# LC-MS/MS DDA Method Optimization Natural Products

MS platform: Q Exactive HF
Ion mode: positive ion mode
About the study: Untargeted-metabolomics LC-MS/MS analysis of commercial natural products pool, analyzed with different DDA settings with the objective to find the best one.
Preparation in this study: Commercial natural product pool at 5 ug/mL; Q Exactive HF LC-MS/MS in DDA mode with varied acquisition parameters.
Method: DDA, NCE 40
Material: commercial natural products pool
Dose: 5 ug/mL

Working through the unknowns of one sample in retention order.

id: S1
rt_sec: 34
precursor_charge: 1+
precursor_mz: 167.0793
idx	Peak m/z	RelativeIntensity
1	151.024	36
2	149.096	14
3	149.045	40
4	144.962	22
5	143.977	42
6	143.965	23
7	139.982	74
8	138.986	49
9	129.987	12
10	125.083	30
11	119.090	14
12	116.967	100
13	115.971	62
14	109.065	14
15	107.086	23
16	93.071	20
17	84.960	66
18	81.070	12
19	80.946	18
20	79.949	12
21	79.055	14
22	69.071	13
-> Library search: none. No confident formula.

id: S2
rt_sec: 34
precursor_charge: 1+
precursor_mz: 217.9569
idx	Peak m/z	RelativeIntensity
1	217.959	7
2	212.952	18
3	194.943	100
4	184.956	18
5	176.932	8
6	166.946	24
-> Likely inorganic or metal-containing ion. (p = 0.80)

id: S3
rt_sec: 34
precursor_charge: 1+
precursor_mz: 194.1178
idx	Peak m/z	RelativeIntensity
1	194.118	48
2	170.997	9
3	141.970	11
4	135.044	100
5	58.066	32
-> Tentatively (4-carboxyphenyl)methyl-trimethylazanium, C[N+](C)(C)Cc1ccc(C(=O)O)cc1 (C11H16NO2, [M]+). (p = 0.57).
Fragment ions: 58.066: C3H8N+ | 135.044: C8H7O2+ (loss of C3H9N) | 194.118: precursor
Possible structures for C11H16NO2 [M]+ (probability): (4-carboxyphenyl)methyl-trimethylazanium, C[N+](C)(C)Cc1ccc(C(=O)O)cc1, p=0.57 | (3-carboxyphenyl)methyl-trimethylazanium, C[N+](C)(C)Cc1cccc(C(=O)O)c1, p=0.06 | other, p=0.37

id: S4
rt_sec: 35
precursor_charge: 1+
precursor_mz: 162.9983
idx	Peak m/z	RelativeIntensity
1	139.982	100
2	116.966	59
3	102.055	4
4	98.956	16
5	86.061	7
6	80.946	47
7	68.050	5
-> Likely inorganic or metal-containing ion. (p = 0.80)

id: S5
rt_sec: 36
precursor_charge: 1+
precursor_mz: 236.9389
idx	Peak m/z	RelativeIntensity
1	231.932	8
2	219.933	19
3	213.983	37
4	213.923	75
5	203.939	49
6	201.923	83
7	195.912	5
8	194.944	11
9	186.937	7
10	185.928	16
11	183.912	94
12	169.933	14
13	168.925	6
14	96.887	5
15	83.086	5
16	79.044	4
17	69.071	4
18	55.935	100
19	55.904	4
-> Likely inorganic or metal-containing ion. (p = 0.80)

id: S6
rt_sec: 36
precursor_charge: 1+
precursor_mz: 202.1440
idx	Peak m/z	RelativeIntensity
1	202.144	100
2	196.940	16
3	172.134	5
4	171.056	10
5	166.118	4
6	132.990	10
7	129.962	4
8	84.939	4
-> Ion formula C10H20NO3+; adduct and structure open. Possibly formed in the source.

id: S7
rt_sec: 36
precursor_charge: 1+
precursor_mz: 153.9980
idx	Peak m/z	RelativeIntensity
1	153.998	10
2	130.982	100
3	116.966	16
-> Likely inorganic or metal-containing ion. (p = 0.80)

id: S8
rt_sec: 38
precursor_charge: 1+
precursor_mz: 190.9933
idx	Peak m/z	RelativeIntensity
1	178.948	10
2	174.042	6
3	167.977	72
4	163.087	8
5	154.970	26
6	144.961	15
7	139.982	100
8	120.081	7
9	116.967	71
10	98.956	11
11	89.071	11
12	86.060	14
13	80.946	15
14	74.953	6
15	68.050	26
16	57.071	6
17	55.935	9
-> Likely inorganic or metal-containing ion. (p = 0.80)

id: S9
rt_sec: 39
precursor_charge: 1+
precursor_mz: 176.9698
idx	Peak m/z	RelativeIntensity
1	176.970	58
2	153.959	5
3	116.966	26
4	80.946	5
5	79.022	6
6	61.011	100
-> Likely inorganic or metal-containing ion. (p = 0.80)

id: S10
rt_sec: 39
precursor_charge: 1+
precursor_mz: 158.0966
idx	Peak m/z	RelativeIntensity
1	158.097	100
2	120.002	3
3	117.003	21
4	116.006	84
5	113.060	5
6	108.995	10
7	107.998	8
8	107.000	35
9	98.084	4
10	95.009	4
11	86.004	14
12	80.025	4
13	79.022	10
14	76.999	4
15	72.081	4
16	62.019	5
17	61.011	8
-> Best ion formula, uncertain: C11H12N+. Possibly formed in the source. Some main peaks are unassigned, so the spectrum may be mixed.

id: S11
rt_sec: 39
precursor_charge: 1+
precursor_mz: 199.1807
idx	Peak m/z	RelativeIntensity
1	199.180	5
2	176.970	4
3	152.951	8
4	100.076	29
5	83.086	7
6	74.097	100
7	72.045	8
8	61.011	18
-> Likely formula C11H22N2O ([M+H]+, ion C11H23N2O+). This scan alone may not settle the call. (p = 0.91).
Fragment ions: 72.045: C3H6NO+ | 74.097: C4H12N+ | 83.086: C6H11+ | 100.076: C5H10NO+ (loss of C6H13N) | 199.180: precursor
Possible structures for C11H22N2O [M+H]+ (probability): 3-cyclohexyl-1,1-diethylurea, CCN(CC)C(=O)NC1CCCCC1, p=0.41 | other, p=0.59

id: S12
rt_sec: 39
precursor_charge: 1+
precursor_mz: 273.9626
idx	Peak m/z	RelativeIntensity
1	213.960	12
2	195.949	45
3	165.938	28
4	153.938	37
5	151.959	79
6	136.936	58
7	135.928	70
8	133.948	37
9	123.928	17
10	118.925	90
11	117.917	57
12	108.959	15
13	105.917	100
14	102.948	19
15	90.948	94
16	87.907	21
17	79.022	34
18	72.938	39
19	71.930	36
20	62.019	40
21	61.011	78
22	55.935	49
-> Likely inorganic or metal-containing ion. (p = 0.80)

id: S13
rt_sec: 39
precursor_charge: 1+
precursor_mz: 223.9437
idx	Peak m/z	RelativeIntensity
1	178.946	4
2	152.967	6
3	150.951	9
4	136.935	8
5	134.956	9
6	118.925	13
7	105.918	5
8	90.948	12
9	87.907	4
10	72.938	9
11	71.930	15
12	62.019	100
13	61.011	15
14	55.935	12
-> Likely inorganic or metal-containing ion. (p = 0.80)

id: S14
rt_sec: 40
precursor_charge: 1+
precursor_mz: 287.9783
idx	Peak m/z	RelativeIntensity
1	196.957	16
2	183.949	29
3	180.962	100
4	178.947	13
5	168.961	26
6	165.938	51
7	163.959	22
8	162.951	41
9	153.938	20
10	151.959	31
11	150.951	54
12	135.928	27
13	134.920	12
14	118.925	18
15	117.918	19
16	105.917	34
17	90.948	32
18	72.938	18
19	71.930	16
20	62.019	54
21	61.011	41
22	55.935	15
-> Likely inorganic or metal-containing ion. (p = 0.80)

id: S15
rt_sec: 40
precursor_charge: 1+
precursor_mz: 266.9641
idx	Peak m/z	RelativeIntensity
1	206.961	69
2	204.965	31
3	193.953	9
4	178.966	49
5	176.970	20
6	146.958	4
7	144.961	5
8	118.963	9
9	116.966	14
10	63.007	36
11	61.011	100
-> Likely inorganic or metal-containing ion. (p = 0.80)

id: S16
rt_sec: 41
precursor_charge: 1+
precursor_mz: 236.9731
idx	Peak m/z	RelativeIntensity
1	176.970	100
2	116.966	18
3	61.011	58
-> Likely inorganic or metal-containing ion. (p = 0.80)

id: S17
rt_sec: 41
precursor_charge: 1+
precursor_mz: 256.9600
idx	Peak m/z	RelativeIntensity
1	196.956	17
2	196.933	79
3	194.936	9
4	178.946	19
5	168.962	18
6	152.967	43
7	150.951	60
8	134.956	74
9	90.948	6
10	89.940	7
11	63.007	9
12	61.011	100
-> Likely inorganic or metal-containing ion. (p = 0.80)

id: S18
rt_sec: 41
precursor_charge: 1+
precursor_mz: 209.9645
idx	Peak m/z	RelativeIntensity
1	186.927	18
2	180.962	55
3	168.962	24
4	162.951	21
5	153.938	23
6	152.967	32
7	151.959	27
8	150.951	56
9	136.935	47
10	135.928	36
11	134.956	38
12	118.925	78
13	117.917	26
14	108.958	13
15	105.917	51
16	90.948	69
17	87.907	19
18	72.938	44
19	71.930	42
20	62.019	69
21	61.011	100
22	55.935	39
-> Likely inorganic or metal-containing ion. (p = 0.80)

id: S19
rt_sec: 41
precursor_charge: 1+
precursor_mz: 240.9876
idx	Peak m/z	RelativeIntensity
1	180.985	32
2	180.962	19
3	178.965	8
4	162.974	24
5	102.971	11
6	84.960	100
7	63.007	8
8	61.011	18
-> Likely inorganic or metal-containing ion. This scan alone may not settle the call. (p = 0.78)

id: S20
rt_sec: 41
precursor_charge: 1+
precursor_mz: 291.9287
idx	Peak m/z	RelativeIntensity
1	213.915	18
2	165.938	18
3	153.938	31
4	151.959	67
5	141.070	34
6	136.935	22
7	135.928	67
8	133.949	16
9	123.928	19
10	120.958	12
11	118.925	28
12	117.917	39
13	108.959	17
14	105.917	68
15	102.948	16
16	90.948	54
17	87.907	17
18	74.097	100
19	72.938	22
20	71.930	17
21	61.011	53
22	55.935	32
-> Likely inorganic or metal-containing ion. (p = 0.80)

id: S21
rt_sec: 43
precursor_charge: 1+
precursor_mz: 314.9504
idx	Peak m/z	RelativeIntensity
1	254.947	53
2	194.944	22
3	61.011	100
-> Likely inorganic or metal-containing ion. (p = 0.80)

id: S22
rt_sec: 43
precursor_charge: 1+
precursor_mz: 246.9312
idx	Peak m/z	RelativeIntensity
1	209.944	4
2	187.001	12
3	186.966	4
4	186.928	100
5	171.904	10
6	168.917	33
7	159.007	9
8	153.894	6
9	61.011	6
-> Likely inorganic or metal-containing ion. (p = 0.80)
